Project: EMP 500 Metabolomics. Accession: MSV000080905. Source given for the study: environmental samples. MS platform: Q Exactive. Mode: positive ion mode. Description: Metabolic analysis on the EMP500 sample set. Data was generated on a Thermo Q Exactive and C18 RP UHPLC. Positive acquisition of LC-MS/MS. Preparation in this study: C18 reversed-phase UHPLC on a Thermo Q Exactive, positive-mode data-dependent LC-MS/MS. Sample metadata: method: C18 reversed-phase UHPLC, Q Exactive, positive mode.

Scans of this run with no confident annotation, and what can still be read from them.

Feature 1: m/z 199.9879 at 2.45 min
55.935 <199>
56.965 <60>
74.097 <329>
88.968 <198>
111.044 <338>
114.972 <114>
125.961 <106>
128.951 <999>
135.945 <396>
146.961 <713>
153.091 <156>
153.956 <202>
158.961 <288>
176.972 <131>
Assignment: Reads as inorganic or metal-containing ion.

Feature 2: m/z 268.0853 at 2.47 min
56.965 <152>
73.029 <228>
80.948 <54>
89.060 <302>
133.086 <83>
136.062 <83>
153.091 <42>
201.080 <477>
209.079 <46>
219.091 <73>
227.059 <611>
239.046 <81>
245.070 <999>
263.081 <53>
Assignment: Fragments with one fitting formula: 89.060 C4H9O2+, 73.029 C3H5O2+.

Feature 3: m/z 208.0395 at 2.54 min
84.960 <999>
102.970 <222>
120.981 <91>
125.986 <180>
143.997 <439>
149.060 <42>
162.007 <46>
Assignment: Likely calcium adduct ion: CaC7H10N3O2+.

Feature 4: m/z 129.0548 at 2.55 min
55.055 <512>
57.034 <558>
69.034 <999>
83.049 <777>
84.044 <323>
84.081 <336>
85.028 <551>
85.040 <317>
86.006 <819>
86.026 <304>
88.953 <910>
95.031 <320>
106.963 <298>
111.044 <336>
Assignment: Mass differences fit H2O to 111.044, CH2O2 to 83.049, C2H4O2 to 69.034, C2H2O3 to 55.055. Fragments with one fitting formula: 85.040 C3H5N2O+, 85.028 C4H5O2+, 84.044 C4H6NO+, 69.034 C4H5O+, 57.034 C3H5O+, 55.055 C4H7+.

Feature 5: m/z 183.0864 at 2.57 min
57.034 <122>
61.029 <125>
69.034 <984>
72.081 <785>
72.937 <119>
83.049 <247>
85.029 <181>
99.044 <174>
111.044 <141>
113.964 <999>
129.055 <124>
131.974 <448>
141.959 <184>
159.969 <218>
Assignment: Ion C6H15O6+, likely [M+H]+ of C6H14O6; structure open. Much of the strong signal is not assigned to this ion.

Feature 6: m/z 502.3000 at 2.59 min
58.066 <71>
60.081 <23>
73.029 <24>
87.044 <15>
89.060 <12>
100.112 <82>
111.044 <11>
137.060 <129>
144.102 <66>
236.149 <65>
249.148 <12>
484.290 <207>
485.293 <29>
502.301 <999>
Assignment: Tentative composition C25H44NO9+.
Assigned peaks: 502.301 = precursor; 484.290 = C25H42NO8+; 249.148 = C15H21O3+; 236.149 = C10H22NO5+; 144.102 = C7H14NO2+; 137.060 = C8H9O2+; 111.044 = C6H7O2+; 100.112 = C6H14N+; 89.060 = C4H9O2+; 87.044 = C4H7O2+; 73.029 = C3H5O2+; 60.081 = C3H10N+; 58.066 = C3H8N+

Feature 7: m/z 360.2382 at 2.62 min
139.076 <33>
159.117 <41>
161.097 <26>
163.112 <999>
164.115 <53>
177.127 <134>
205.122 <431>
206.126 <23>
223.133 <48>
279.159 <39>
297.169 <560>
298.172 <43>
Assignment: Ion C18H34NO6+, likely [M+NH4]+ of C18H30O6; structure open. A better scan would help confirm this.
Assigned peaks: 297.169 = C16H25O5+; 177.127 = C12H17O+; 163.112 = C11H15O+; 159.117 = C12H15+

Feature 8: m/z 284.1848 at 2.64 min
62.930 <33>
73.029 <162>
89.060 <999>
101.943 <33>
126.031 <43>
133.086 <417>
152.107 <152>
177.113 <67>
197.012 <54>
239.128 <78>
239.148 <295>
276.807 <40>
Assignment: Ion C15H26NO4+, likely [M+NH4]+ of C15H22O4; structure open. A better scan would help confirm this.
Assigned peaks: 239.128 = C13H19O4+; 152.107 = C9H14NO+; 73.029 = C3H5O2+
